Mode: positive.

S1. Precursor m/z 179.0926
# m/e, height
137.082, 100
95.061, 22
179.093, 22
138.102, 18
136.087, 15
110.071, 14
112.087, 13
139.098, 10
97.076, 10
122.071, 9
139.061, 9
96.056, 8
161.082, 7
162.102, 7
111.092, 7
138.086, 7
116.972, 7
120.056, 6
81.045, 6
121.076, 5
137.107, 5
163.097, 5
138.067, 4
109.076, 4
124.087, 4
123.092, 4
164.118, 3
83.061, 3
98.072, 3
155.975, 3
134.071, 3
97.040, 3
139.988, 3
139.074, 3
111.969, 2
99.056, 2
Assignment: Likely formula C8H10N4O ([M+H]+, ion C8H11N4O+). Confidence 0.84. Elutes at 6.8 min.
Fragment ions: 179.093 = C8H11N4O+ precursor; 161.082 = C8H9N4+ loss of H2O; 139.061 = C5H7N4O+ loss of C3H4; 137.082 = C6H9N4+ loss of C2H2O; 136.087 = C7H10N3+ loss of HNCO; 122.071 = C6H8N3+ loss of C2H3NO; 121.076 = C7H9N2+ loss of CH2N2O; 120.056 = C6H6N3+ loss of C2H5NO; 112.087 = C5H10N3+ loss of C3HNO; 111.092 = C6H11N2+ loss of C2N2O; 110.071 = C5H8N3+ loss of C3H3NO; 109.076 = C6H9N2+ loss of C2H2N2O; 97.076 = C5H9N2+ loss of C3H2N2O; 96.056 = C4H6N3+ loss of C4H5NO; 95.061 = C5H7N2+ loss of C3H4N2O; 81.045 = C4H5N2+ loss of C4H6N2O

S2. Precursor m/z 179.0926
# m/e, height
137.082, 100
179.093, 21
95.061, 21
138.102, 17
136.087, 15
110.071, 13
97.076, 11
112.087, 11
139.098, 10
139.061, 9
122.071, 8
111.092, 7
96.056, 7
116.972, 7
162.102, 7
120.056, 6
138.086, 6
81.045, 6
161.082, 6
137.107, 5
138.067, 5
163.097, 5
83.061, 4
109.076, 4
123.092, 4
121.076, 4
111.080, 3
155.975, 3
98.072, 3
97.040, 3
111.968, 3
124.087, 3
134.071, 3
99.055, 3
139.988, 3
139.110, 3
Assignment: Likely formula C8H10N4O ([M+H]+, ion C8H11N4O+). Confidence 0.83. Elutes at 6.6 min.
Fragment ions: 179.093 = C8H11N4O+ precursor; 161.082 = C8H9N4+ loss of H2O; 139.061 = C5H7N4O+ loss of C3H4; 137.082 = C6H9N4+ loss of C2H2O; 136.087 = C7H10N3+ loss of HNCO; 122.071 = C6H8N3+ loss of C2H3NO; 120.056 = C6H6N3+ loss of C2H5NO; 112.087 = C5H10N3+ loss of C3HNO; 111.092 = C6H11N2+ loss of C2N2O; 110.071 = C5H8N3+ loss of C3H3NO; 97.076 = C5H9N2+ loss of C3H2N2O; 96.056 = C4H6N3+ loss of C4H5NO; 95.061 = C5H7N2+ loss of C3H4N2O; 83.061 = C4H7N2+ loss of C4H4N2O; 81.045 = C4H5N2+ loss of C4H6N2O

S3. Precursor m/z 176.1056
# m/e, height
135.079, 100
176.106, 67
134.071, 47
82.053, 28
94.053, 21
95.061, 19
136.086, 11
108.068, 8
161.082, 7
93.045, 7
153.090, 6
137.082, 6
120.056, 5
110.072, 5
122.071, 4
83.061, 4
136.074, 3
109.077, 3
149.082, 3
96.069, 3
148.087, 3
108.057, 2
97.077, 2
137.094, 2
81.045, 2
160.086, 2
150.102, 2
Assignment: Fragments with one fitting formula: 137.082 C6H9N4+, 134.071 C7H8N3+, 120.056 C6H6N3+. Formula: undetermined. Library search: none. Elutes at 6.7 min.

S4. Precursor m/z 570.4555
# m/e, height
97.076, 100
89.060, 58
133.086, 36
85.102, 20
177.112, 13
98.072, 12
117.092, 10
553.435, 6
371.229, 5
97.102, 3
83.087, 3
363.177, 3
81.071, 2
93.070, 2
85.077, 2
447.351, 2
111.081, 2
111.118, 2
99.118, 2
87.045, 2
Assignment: Likely formula C29H60O9 ([M+NH4]+, ion C29H64NO9+). This scan alone may not settle the call. Confidence 0.74. Elutes at 6.5 min.
Candidates for C29H60O9 [M+NH4]+, with the chance of each: CCCCCCCCCCCC(C)OCCOCCOCCOCCOCCOCCOCCOCCO, p=19%; CCCCCCCCCCCCCOCCOCCOCCOCCOCCOCCOCCOCCO, p=10%; CCCCCCCCCCC(CC)OCCOCCOCCOCCOCCOCCOCCOCCO (in silico), p=3%; not listed, p=68%
Fragment ions: 371.229 = C16H35O9+ loss of C13H29N; 177.112 = C8H17O4+; 89.060 = C4H9O2+; 85.102 = C6H13+

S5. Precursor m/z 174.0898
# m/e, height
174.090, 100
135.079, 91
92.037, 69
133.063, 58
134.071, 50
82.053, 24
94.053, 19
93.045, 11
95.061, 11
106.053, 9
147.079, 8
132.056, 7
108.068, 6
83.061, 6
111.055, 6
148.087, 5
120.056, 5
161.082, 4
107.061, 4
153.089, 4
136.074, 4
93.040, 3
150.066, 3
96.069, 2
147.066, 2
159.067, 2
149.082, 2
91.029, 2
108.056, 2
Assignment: Fragments with one fitting formula: 134.071 C7H8N3+, 132.056 C7H6N3+, 120.056 C6H6N3+, 95.061 C5H7N2+. Formula: undetermined. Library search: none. Elutes at 6.6 min.

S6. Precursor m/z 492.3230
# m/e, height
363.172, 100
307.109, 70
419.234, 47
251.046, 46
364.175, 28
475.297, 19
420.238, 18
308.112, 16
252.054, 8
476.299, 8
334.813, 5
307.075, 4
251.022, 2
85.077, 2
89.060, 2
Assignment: Tentatively bis(2,4-ditert-butylphenyl) hydrogen phosphate, CC(C)(C)c1ccc(OP(=O)(O)Oc2ccc(C(C)(C)C)cc2C(C)(C)C)c(C(C)(C)C)c1 (C28H43O4P, [M+NH4]+). Confidence 0.63. Elutes at 6.7 min.
Candidates for C28H43O4P [M+NH4]+, with the chance of each: bis(2,4-ditert-butylphenyl) hydrogen phosphate, CC(C)(C)c1ccc(OP(=O)(O)Oc2ccc(C(C)(C)C)cc2C(C)(C)C)c(C(C)(C)C)c1, p=63%; bis(2,6-ditert-butylphenyl) hydrogen phosphate, CC(C)(C)c1cccc(C(C)(C)C)c1OP(=O)(O)Oc1c(C(C)(C)C)cccc1C(C)(C)C, p=4%; bis(3,5-ditert-butylphenyl) hydrogen phosphate, CC(C)(C)c1cc(OP(=O)(O)Oc2cc(C(C)(C)C)cc(C(C)(C)C)c2)cc(C(C)(C)C)c1, p=3%; not listed, p=30%
Fragment ions: 475.297 = C28H44O4P+ loss of NH3; 419.234 = C24H36O4P+ loss of C4H11N; 363.172 = C20H28O4P+ loss of C8H19N; 307.109 = C16H20O4P+ loss of C12H27N; 251.046 = C12H12O4P+

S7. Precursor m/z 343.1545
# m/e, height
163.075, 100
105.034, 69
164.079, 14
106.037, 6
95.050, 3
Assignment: Likely Di(propylene glycol) dibenzoate, CC(COCC(C)OC(=O)c1ccccc1)OC(=O)c1ccccc1 or a close isomer (C20H22O5, [M+H]+). Likely class: Benzene and substituted derivatives. Confidence 0.84. Elutes at 6.6 min.
Candidates for C20H22O5 [M+H]+, with the chance of each: Di(propylene glycol) dibenzoate, CC(COCC(C)OC(=O)c1ccccc1)OC(=O)c1ccccc1, p=31%; 2-(2-benzoyloxypropoxy)propyl benzoate, CC(COC(=O)c1ccccc1)OCC(C)OC(=O)c1ccccc1, p=11%; 3-(3-benzoyloxypropoxy)propyl benzoate, O=C(OCCCOCCCOC(=O)c1ccccc1)c1ccccc1, p=10%; 2-(1-benzoyloxypropan-2-yloxy)propyl benzoate, CC(COC(=O)c1ccccc1)OC(C)COC(=O)c1ccccc1, p=9%; not listed, p=39%
Fragment ions: 163.075 = C10H11O2+ loss of C10H12O3; 105.034 = C7H5O+

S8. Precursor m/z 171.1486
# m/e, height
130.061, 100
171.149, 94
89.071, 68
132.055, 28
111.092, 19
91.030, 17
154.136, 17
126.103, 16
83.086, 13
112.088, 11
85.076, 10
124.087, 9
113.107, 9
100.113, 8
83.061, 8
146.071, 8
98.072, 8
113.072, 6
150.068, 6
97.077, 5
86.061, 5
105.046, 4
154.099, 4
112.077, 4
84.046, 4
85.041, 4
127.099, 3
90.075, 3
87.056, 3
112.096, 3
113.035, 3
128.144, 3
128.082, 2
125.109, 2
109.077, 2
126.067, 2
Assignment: Best ion formula, uncertain: C9H19N2O+. The call may need more than this one scan. Elutes at 6.6 min.

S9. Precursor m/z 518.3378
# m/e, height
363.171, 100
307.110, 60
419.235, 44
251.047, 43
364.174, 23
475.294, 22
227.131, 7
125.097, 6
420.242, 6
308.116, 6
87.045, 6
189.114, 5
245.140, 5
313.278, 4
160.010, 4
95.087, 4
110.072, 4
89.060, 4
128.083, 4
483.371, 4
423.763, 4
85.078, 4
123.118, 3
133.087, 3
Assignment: Best ion formula, uncertain: C30H49NO4P+. Confidence 0.70. Elutes at 6.7 min.
Fragment ions: 419.235 = C24H36O4P+ loss of C6H13N; 363.171 = C20H28O4P+ loss of C10H21N; 307.110 = C16H20O4P+; 251.047 = C12H12O4P+

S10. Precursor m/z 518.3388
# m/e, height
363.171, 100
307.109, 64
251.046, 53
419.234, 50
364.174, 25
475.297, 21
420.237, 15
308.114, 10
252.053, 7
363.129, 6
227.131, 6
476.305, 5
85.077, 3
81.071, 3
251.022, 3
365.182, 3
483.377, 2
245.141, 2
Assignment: Best ion formula, uncertain: C30H49NO4P+. Confidence 0.70. Elutes at 6.6 min.
Fragment ions: 475.297 = C28H44O4P+ loss of C2H5N; 419.234 = C24H36O4P+ loss of C6H13N; 363.171 = C20H28O4P+ loss of C10H21N; 307.109 = C16H20O4P+; 251.046 = C12H12O4P+

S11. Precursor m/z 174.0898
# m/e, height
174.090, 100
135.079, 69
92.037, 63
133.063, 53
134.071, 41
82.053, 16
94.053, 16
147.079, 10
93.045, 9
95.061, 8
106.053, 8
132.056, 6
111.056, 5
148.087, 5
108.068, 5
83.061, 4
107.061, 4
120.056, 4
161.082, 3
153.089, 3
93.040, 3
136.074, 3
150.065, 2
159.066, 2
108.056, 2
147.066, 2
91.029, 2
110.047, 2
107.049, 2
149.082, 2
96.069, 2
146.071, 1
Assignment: Mass differences fit HCN to 147.079. Fragments with one fitting formula: 134.071 C7H8N3+, 132.056 C7H6N3+, 120.056 C6H6N3+, 107.061 C6H7N2+, 95.061 C5H7N2+. Formula: undetermined. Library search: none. Elutes at 6.7 min.

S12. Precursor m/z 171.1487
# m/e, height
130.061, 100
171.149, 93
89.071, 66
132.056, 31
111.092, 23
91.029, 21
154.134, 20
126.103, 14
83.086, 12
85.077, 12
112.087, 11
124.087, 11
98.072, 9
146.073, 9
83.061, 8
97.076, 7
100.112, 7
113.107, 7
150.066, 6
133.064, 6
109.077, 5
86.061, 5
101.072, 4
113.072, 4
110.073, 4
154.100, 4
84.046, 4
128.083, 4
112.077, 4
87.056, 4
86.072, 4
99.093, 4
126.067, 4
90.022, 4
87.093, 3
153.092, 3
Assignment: Best ion formula, uncertain: C9H19N2O+. The call may need more than this one scan. Elutes at 6.7 min.

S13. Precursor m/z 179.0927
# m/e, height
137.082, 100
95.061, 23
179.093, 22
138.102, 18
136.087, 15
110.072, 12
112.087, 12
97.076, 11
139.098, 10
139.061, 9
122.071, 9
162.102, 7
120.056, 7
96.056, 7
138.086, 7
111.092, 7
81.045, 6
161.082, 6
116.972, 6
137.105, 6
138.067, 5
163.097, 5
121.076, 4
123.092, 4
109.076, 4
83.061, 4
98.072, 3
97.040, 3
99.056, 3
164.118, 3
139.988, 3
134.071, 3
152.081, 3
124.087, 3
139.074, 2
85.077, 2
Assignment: Likely formula C8H10N4O ([M+H]+, ion C8H11N4O+). Confidence 0.84. Elutes at 6.7 min.
Fragment ions: 179.093 = C8H11N4O+ precursor; 161.082 = C8H9N4+ loss of H2O; 139.061 = C5H7N4O+ loss of C3H4; 137.082 = C6H9N4+ loss of C2H2O; 136.087 = C7H10N3+ loss of HNCO; 122.071 = C6H8N3+ loss of C2H3NO; 120.056 = C6H6N3+ loss of C2H5NO; 112.087 = C5H10N3+ loss of C3HNO; 111.092 = C6H11N2+ loss of C2N2O; 110.072 = C5H8N3+ loss of C3H3NO; 97.076 = C5H9N2+ loss of C3H2N2O; 96.056 = C4H6N3+ loss of C4H5NO; 95.061 = C5H7N2+ loss of C3H4N2O; 81.045 = C4H5N2+ loss of C4H6N2O

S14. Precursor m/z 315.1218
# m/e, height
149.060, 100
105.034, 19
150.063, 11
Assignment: Tentatively Diethylene glycol dibenzoate, O=C(OCCOCCOC(=O)c1ccccc1)c1ccccc1 (C18H18O5, [M+H]+). Confidence 0.57. Elutes at 6.5 min.
Candidates for C18H18O5 [M+H]+, with the chance of each: Diethylene glycol dibenzoate, O=C(OCCOCCOC(=O)c1ccccc1)c1ccccc1, p=57%; not listed, p=43%
Fragment ions: 149.060 = C9H9O2+ loss of C9H10O3; 105.034 = C7H5O+

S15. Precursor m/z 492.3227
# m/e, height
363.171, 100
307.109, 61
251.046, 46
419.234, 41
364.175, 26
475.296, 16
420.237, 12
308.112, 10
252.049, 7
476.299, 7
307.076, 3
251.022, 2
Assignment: Tentatively bis(2,4-ditert-butylphenyl) hydrogen phosphate, CC(C)(C)c1ccc(OP(=O)(O)Oc2ccc(C(C)(C)C)cc2C(C)(C)C)c(C(C)(C)C)c1 (C28H43O4P, [M+NH4]+). Confidence 0.64. Elutes at 6.6 min.
Candidates for C28H43O4P [M+NH4]+, with the chance of each: bis(2,4-ditert-butylphenyl) hydrogen phosphate, CC(C)(C)c1ccc(OP(=O)(O)Oc2ccc(C(C)(C)C)cc2C(C)(C)C)c(C(C)(C)C)c1, p=64%; bis(2,6-ditert-butylphenyl) hydrogen phosphate, CC(C)(C)c1cccc(C(C)(C)C)c1OP(=O)(O)Oc1c(C(C)(C)C)cccc1C(C)(C)C, p=4%; bis(3,5-ditert-butylphenyl) hydrogen phosphate, CC(C)(C)c1cc(OP(=O)(O)Oc2cc(C(C)(C)C)cc(C(C)(C)C)c2)cc(C(C)(C)C)c1, p=3%; not listed, p=29%
Fragment ions: 475.296 = C28H44O4P+ loss of NH3; 419.234 = C24H36O4P+ loss of C4H11N; 363.171 = C20H28O4P+ loss of C8H19N; 307.109 = C16H20O4P+ loss of C12H27N; 251.046 = C12H12O4P+

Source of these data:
Source given for the study: drinking fountain
Mass spectrometer: Q Exactive
Preparation in this study: Swabs of drinking fountains extracted and analysed by untargeted LC-MS/MS on a Q Exactive.
Sample: material: drinking fountain swab; setting: public drinking fountain
Title: Wide MS Course Human Habitat Group 5
Accession: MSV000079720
